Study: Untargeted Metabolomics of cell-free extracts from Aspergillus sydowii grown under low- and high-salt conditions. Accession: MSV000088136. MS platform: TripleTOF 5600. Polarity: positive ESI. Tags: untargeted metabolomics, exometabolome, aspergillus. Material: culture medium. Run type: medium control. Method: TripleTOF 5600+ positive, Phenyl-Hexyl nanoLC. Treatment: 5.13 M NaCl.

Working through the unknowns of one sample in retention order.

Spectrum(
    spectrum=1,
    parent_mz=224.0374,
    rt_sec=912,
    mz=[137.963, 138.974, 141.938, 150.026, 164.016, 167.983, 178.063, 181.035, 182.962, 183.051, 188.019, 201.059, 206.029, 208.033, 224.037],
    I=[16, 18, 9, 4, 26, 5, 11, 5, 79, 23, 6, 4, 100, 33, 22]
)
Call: Tentative composition C10H10NO3S+. The call may need more than this one scan.

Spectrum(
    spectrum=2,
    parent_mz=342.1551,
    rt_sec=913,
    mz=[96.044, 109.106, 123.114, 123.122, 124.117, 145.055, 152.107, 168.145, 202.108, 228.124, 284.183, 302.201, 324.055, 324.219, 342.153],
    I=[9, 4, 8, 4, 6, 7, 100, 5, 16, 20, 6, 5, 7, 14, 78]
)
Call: Candidate ion formulas, none certain: C16H24NO7+, score 0.22.

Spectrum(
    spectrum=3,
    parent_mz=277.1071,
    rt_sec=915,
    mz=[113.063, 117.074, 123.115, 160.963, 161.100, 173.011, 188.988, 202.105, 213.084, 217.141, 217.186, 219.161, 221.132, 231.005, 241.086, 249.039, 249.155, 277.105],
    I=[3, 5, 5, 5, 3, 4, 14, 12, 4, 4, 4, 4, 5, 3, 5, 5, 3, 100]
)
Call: Tentative composition C13H18NaO5+. This ion alone may not settle the call.

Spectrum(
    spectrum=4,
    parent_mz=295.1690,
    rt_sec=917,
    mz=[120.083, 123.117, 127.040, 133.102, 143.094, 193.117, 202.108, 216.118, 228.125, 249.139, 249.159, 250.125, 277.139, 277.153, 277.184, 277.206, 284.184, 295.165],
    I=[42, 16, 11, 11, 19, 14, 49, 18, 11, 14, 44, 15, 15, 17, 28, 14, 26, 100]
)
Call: By mass alone: 133.102 C10H13+, 123.117 C9H15+.

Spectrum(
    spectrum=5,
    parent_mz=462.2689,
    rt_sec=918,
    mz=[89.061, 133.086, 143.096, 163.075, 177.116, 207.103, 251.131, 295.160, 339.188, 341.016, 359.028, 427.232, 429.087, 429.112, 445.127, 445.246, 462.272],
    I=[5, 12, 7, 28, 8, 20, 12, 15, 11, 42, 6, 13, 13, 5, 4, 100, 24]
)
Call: Neutral losses: NH3 to 445.246, H2O + NH3 to 427.232.

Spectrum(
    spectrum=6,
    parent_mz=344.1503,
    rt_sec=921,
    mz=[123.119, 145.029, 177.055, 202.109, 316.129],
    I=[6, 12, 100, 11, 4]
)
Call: [M+H]+ of C19H21NO5; a weak lead is n-feruloyl-3-methoxytyramine, COc1cc(C=CC(=O)NCCc2ccc(O)c(OC)c2)ccc1O or something close to it. (p = 0.64).
Candidates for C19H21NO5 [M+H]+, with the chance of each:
  n-feruloyl-3-methoxytyramine, COc1cc(C=CC(=O)NCCc2ccc(O)c(OC)c2)ccc1O: 0.33
  Feruloyl O-methyldopamine, COc1ccc(CCNC(=O)C=Cc2ccc(O)c(OC)c2)cc1O: 0.07
  COc1ccc(C=CC(=O)NCCc2ccc(O)c(OC)c2)cc1O: 0.04
  COc1cc(C=CC(=O)N(C)CCc2ccc(O)c(O)c2)ccc1O: 0.04
  none of these: 0.52
Peak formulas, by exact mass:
  145.029: C9H5O2+ (C10H17NO3 lost)
  177.055: C10H9O3+ (C9H13NO2 lost)
  202.109: C9H16NO4+ (C10H6O lost)

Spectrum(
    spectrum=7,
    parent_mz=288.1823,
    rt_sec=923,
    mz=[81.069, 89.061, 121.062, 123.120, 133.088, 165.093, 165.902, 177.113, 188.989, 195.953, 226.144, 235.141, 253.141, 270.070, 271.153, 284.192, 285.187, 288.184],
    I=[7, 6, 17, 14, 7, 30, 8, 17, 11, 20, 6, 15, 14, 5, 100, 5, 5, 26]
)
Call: By mass alone: 89.061 C4H9O2+. Candidate ion formulas, none certain: C14H26NO5+, score 0.45.

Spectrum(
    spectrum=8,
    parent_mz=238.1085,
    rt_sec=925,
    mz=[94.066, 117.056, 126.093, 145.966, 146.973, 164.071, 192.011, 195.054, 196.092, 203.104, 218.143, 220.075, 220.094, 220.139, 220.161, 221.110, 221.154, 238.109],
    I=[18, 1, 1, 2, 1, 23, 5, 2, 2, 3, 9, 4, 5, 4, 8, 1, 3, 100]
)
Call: Tentative composition C12H16NO4+. (p = 0.60).
Peak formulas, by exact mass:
  94.066: C6H8N+ (C6H8O4 lost)
  117.056: C5H9O3+ (C7H7NO lost)
  164.071: C9H10NO2+ (C3H6O2 lost)
  220.075: C12H12O4+•
  238.109: precursor
